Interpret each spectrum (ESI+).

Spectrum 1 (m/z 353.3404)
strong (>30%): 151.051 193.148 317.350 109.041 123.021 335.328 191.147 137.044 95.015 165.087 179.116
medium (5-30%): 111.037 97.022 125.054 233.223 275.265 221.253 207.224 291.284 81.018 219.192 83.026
The ion is C23H45O2+. A better scan would help confirm this. Much of the strong signal is not assigned to this ion. RT 23.8 min.

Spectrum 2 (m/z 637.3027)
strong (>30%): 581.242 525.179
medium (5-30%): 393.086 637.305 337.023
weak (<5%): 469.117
Losses from the precursor: C4H8 to 581.242. Tentative formulas, best first: C27H50NaO15+ 0.73. The first would be C27H50O15 as [M+Na]+. If C27H50NaO15+: peaks explained: 581.242 C23H42NaO15+, 525.179 C19H34NaO15+, 469.117 C15H26NaO15+, 393.086 C11H21O15+, 337.023 C7H13O15+. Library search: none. RT 23.8 min.

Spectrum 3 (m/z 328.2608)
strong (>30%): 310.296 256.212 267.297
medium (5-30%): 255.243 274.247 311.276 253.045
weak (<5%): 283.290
The ion is C20H35NNaO+. Another ion of the same compound would help confirm this. RT 23.2 min.

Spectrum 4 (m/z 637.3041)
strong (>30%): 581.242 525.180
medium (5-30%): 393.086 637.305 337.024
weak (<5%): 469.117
Best ion formula, uncertain: C33H51O8P2+. Another ion of the same compound would help confirm this. RT 22.7 min.
Peak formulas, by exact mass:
- 637.305: precursor
- 581.242: C29H43O8P2+ (C4H8 lost)
- 525.180: C25H35O8P2+
- 469.117: C21H27O8P2+
- 393.086: C15H23O8P2+
- 337.024: C11H15O8P2+

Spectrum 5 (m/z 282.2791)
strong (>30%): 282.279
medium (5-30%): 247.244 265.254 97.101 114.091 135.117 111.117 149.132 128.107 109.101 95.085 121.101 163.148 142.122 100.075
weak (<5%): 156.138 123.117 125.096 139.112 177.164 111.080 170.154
The ion is C18H36NO+. Likely class: Fatty Acyls. RT 23.5 min.
Peak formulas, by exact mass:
- 282.279: precursor
- 170.154: C10H20NO+
- 156.138: C9H18NO+
- 149.132: C11H17+
- 142.122: C8H16NO+
- 139.112: C9H15O+
- 135.117: C10H15+
- 128.107: C7H14NO+
- 125.096: C8H13O+
- 123.117: C9H15+
- 121.101: C9H13+
- 114.091: C6H12NO+
- 111.117: C8H15+
- 111.080: C7H11O+
- 109.101: C8H13+
- 100.075: C5H10NO+
- 97.101: C7H13+
- 95.085: C7H11+

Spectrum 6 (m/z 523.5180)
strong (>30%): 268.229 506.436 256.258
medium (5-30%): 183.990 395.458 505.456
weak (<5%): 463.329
The ion is C33H67N2O2+. A better scan would help confirm this. Much of the strong signal is not assigned to this ion. RT 23.6 min.

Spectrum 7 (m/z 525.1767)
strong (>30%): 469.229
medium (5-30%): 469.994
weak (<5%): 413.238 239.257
Best ion formula, uncertain: C25H35O8P2+. A better scan would help confirm this. Much of the strong signal is not assigned to this ion. RT 23.3 min.

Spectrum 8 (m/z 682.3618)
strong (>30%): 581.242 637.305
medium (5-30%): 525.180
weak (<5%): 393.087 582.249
Losses from the precursor: C2H7N to 637.305. Tentative formulas, best first: C31H56NO15+ 0.64; C35H56NO10S+ 0.10. If C31H56NO15+: assigned ions: 637.305 C29H49O15+, 581.242 C25H41O15+, 525.180 C21H33O15+. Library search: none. RT 22.8 min.

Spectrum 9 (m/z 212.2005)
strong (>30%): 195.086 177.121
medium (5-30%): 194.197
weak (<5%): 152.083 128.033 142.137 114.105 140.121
The ion is C13H26NO+. A better scan would help confirm this. Much of the strong signal is not assigned to this ion. RT 22.7 min.

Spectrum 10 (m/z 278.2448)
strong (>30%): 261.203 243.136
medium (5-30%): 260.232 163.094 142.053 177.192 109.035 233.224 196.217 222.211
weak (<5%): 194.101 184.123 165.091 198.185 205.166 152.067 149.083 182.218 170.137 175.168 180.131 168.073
Best ion formula, uncertain: C16H33NNaO+. Another ion of the same compound would help confirm this. RT 23.3 min.

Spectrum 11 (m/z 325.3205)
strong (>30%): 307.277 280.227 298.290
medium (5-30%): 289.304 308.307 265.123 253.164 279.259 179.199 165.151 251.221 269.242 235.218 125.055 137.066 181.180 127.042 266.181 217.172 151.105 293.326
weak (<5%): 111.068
Best ion formula, uncertain: C20H41N2O+. A better scan would help confirm this. Much of the strong signal is not assigned to this ion. RT 23.1 min.

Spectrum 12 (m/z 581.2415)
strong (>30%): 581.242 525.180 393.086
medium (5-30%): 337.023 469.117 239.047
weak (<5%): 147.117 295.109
Losses from the precursor: C4H8 to 525.180. Small ions: 147.117 C11H15+. Tentative formulas, best first: C29H43O8P2+ 0.20. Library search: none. RT 23.4 min.

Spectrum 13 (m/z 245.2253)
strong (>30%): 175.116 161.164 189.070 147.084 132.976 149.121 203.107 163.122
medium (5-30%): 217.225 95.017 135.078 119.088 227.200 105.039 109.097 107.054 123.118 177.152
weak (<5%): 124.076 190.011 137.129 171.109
Formula: undetermined. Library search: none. RT 23.8 min.

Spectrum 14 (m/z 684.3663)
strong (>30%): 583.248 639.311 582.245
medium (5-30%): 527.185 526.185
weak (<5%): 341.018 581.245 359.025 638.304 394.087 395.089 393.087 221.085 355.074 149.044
Likely siloxane background ion. A better scan would help confirm this. RT 23.3 min.

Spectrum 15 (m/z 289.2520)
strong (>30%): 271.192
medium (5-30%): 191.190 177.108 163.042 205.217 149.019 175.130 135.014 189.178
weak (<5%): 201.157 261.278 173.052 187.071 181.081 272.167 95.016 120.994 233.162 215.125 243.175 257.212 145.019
The ion is C20H33O+. A better scan would help confirm this. Much of the strong signal is not assigned to this ion. RT 23.3 min.

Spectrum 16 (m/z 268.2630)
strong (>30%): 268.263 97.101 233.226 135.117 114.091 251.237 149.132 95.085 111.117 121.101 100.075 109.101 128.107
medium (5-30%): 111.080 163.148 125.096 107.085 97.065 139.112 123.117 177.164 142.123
Probably FA 17:1 amide, C17H33NO, as [M+H]+. RT 22.9 min.
Peak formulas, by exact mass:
- 268.263: precursor
- 251.237: C17H31O+ (NH3 lost)
- 233.226: C17H29+ (H2O + NH3 lost)
- 142.123: C8H16NO+
- 139.112: C9H15O+
- 135.117: C10H15+
- 128.107: C7H14NO+
- 125.096: C8H13O+
- 123.117: C9H15+
- 121.101: C9H13+
- 114.091: C6H12NO+
- 111.117: C8H15+
- 111.080: C7H11O+
- 109.101: C8H13+
- 107.085: C8H11+
- 100.075: C5H10NO+
- 97.101: C7H13+
- 97.065: C6H9O+
- 95.085: C7H11+

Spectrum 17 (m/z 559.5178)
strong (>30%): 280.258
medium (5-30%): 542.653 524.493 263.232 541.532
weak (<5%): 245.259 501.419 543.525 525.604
Best ion formula, uncertain: C36H67N2O2+. Another ion of the same compound would help confirm this. Much of the strong signal is not assigned to this ion. RT 23.5 min.

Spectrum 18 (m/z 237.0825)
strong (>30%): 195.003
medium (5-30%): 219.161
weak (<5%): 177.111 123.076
Probably not a sample metabolite as such: calcium adduct ion, CaC8H21O3S+. A better scan would help confirm this. RT 23.8 min.

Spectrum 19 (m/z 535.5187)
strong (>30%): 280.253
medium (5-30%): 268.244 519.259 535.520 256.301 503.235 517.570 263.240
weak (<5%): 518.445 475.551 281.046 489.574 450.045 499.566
Best ion formula, uncertain: C34H67N2O2+. Another ion of the same compound would help confirm this. RT 23.4 min.

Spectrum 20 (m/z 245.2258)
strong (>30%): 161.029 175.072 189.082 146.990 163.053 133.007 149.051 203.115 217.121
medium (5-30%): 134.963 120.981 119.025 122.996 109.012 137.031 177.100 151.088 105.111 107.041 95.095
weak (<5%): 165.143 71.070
The ion is C18H29+. A better scan would help confirm this. Much of the strong signal is not assigned to this ion. RT 22.5 min.

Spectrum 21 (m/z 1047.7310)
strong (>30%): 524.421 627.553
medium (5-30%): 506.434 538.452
The ion is C52H109N2O14P2+. A better scan would help confirm this. Much of the strong signal is not assigned to this ion. RT 23.9 min.

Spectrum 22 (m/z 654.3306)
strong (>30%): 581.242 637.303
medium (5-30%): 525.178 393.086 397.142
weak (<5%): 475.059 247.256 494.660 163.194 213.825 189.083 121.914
Best ion formula, uncertain: C33H54NO8P2+. RT 22.7 min.
Peak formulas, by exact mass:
- 637.303: C33H51O8P2+ (NH3 lost)
- 581.242: C29H43O8P2+ (C4H11N lost)
- 525.178: C25H35O8P2+
- 393.086: C15H23O8P2+
Ranked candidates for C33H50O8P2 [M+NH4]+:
- CC(C)(C)c1ccc(OP2(=O)OCC3(CO2)COP(=O)(Oc2ccc(C(C)(C)C)cc2C(C)(C)C)OC3)c(C(C)(C)C)c1 (33%)
- other (67%)

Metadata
Organism: Homo sapiens
Mass spectrometer: LTQ Orbitrap Velos
Time: 3 hours
Material: Calu-3 2B4 cells
Treatment: MERS-CoV expressing RFP infection
Method: lipidomics, positive mode
Data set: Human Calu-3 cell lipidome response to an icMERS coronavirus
